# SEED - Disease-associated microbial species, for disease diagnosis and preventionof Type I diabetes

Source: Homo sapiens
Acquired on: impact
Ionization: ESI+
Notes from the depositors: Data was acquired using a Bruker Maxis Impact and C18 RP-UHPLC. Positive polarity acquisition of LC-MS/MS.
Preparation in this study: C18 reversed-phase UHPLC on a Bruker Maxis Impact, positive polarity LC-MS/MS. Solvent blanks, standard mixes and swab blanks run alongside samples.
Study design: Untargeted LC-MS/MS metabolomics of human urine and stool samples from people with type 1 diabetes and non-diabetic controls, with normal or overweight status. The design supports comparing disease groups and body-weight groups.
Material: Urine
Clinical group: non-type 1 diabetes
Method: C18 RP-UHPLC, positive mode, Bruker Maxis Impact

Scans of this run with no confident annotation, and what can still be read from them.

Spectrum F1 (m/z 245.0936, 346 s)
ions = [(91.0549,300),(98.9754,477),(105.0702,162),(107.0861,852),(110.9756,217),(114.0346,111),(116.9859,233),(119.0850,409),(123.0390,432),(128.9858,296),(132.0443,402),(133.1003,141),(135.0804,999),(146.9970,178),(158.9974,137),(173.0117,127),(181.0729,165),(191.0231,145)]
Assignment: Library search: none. No confident formula. By mass alone: 119.0850 C9H11+, 107.0861 C8H11+, 105.0702 C8H9+, 91.0549 C7H7+.

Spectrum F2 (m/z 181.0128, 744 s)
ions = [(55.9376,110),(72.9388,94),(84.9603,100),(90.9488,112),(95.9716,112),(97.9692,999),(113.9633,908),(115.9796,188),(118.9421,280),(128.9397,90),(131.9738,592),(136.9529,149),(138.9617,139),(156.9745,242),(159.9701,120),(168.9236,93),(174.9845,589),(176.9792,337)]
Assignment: Likely inorganic or metal-containing ion. (p = 0.80)

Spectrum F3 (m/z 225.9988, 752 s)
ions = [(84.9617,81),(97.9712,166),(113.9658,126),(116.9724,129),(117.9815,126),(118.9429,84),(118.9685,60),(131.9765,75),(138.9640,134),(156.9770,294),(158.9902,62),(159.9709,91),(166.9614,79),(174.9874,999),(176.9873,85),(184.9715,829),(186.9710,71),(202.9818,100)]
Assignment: Likely inorganic or metal-containing ion. (p = 0.80)
